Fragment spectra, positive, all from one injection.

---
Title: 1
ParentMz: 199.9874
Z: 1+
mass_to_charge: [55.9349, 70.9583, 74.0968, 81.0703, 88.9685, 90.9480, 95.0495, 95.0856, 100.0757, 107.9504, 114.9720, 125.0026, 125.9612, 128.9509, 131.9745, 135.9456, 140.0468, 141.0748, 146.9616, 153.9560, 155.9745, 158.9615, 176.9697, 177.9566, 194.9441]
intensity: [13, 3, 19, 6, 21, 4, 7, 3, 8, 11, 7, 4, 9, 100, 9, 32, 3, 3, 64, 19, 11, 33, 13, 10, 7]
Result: Reads as inorganic or metal-containing ion. Confidence 0.80. tR 0.1 min.

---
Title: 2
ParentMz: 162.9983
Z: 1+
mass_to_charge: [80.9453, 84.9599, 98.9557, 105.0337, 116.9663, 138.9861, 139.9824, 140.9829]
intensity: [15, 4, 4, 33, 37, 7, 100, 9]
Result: Reads as inorganic or metal-containing ion. Confidence 0.80. tR 0.1 min.

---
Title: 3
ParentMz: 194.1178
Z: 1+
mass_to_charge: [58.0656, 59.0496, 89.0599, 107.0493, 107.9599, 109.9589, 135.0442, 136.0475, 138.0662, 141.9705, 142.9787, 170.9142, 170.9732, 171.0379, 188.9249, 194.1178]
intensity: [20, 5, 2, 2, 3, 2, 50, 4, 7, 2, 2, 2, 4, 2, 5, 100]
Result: C11H16NO2+; most likely C11H15NO2 as [M+H]+. No structure assigned. A better scan would help confirm this. Confidence 0.90. tR 0.0 min.
Assigned peaks: 58.0656 C3H8N+; 59.0496 C3H7O+; 107.0493 C7H7O+ (C4H9NO lost); 135.0442 C8H7O2+ (C3H9N lost); 194.1178 C11H16NO2+ (precursor)
Possible structures for C11H15NO2 [M+H]+ (probability): Butyl 4-aminobenzoate, CCCCOC(=O)c1ccc(N)cc1, p=7%; CC(N)CCc1ccc2cc1OCO2, p=3%; something else, p=90%

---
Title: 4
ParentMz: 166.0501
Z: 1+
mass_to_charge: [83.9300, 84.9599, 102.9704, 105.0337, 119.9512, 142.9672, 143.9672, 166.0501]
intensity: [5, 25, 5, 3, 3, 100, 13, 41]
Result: Ion formula probably C8H8NO3+. A better scan would help confirm this. Much of the strong signal is not assigned to this ion. tR 0.0 min.

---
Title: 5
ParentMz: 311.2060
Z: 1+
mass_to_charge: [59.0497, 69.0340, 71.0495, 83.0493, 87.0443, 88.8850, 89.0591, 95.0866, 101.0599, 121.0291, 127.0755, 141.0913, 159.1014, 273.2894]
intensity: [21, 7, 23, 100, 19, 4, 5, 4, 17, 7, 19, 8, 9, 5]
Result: Ion formula probably C14H31O7+. Confidence 0.64. tR 0.1 min.
Assigned peaks: 59.0497 C3H7O+; 69.0340 C4H5O+; 71.0495 C4H7O+; 83.0493 C5H7O+; 87.0443 C4H7O2+; 89.0591 C4H9O2+; 95.0866 C7H11+; 101.0599 C5H9O2+; 121.0291 C7H5O2+; 127.0755 C7H11O2+; 141.0913 C8H13O2+; 159.1014 C8H15O3+
Possible structures for C14H30O7 [M+H]+ (probability): CC(O)COCC(CO)(COCC(C)O)COCC(C)O, p=15%; something else, p=85%

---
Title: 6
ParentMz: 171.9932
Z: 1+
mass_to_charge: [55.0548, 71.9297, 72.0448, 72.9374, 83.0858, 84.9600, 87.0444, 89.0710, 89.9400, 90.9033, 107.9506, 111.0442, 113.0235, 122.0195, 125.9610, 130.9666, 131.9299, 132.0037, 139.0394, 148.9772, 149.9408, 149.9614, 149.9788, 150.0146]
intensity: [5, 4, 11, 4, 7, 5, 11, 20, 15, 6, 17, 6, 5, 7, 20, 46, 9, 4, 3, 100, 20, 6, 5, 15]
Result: Reads as inorganic or metal-containing ion. Confidence 0.80. tR 0.1 min.

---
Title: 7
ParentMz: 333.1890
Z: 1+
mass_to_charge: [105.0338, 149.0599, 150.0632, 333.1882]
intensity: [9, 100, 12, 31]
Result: Ion formula probably C14H30NaO7+. Another ion of the same compound would help confirm this. Confidence 0.55. tR 0.2 min.
Assigned peaks: 105.0338 C7H5O+; 149.0599 C9H9O2+; 333.1882 C14H30NaO7+ (precursor)

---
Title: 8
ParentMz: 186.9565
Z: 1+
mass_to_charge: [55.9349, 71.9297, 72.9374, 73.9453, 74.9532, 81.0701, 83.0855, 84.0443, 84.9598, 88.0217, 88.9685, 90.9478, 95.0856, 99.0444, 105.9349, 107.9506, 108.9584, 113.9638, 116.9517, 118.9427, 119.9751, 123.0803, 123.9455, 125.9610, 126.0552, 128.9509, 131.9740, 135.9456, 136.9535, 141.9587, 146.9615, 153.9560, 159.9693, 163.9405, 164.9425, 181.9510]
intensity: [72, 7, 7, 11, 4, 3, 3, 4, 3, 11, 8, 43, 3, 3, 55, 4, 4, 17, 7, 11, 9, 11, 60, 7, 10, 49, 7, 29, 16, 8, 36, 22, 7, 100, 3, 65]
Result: Reads as inorganic or metal-containing ion. Confidence 0.80. tR 0.1 min.

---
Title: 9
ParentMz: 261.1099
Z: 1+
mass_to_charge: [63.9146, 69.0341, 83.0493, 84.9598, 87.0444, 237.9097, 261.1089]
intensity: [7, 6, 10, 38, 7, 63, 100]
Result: Ion formula C13H18NaO4+; adduct and structure open. Another ion of the same compound would help confirm this. tR 0.1 min.

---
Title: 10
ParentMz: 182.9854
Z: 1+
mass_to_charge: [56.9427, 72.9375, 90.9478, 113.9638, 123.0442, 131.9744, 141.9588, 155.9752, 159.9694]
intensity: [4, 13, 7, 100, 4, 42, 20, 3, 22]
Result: Reads as inorganic or metal-containing ion. Confidence 0.80. tR 0.1 min.

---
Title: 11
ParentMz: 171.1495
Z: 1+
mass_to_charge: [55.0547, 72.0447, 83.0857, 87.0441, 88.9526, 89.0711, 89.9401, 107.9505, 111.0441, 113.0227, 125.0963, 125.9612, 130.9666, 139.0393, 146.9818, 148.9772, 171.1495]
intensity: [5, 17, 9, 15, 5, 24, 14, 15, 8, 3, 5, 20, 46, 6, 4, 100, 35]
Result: Ion formula probably C9H19N2O+. Much of the strong signal is not assigned to this ion. tR 0.1 min.

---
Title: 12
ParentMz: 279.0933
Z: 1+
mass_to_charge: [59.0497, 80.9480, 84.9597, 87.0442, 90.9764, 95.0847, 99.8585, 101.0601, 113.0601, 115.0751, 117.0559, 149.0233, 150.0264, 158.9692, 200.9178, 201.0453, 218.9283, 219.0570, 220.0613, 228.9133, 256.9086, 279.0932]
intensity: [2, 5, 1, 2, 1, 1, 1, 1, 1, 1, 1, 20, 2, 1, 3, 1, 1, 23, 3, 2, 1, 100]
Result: Ion formula C18H16OP+; adduct and structure open. A better scan would help confirm this. tR 0.2 min.

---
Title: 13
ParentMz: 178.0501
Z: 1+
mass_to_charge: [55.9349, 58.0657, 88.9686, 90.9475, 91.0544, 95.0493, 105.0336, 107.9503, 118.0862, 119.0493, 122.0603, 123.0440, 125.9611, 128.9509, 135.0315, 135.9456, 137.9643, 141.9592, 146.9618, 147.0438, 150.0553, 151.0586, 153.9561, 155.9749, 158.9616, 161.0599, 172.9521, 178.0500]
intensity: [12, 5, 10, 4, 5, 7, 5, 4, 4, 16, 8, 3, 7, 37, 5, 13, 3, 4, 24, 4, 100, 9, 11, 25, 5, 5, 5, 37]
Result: Ion formula probably C9H8NO3+. tR 0.1 min.

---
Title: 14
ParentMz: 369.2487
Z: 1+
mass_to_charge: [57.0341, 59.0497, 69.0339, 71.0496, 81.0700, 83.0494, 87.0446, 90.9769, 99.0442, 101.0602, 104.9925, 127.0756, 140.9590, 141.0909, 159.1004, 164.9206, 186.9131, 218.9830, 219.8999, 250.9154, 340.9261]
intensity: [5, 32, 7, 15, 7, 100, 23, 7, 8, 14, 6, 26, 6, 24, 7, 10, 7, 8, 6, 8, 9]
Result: Ion formula probably C17H37O8+. Confidence 0.58. tR 0.2 min.
Assigned peaks: 57.0341 C3H5O+; 59.0497 C3H7O+; 69.0339 C4H5O+; 71.0496 C4H7O+; 81.0700 C6H9+; 83.0494 C5H7O+; 87.0446 C4H7O2+; 99.0442 C5H7O2+; 101.0602 C5H9O2+; 127.0756 C7H11O2+; 141.0909 C8H13O2+
Possible structures for C17H36O8 [M+H]+ (probability): OCCCOCC(COCCCO)(COCCCO)COCCCO, p=13%; pentaerythritol propoxylate (5/4 PO/OH), CC(O)COCC(COCC(C)O)(COCC(C)O)COCC(C)O, p=13%; something else, p=74%

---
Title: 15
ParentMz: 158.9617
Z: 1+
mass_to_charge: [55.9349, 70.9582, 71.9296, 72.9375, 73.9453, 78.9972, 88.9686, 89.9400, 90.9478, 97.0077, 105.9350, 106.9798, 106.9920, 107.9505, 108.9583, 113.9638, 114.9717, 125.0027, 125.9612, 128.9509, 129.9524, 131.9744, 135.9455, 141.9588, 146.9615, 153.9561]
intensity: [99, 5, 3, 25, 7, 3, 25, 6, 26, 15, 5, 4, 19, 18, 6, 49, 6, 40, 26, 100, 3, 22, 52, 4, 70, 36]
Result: Reads as inorganic or metal-containing ion. Confidence 0.80. tR 0.1 min.

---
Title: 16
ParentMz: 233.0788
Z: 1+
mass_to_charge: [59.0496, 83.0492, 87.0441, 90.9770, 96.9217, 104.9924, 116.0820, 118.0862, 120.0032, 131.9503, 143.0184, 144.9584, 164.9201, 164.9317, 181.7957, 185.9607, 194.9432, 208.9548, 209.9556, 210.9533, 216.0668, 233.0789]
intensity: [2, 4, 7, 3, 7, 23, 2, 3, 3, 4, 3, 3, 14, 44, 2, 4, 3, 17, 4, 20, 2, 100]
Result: Ion formula probably C11H14NaO4+. A better scan would help confirm this. tR 0.2 min.

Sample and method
Organism: Homo sapiens
MS platform: Q Exactive
Time: day 2
Method: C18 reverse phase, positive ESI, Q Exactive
Extract: ethanol-water (9:1)
Material: arm skin swab
Keywords: SEED, untargeted metabolomics, fecal
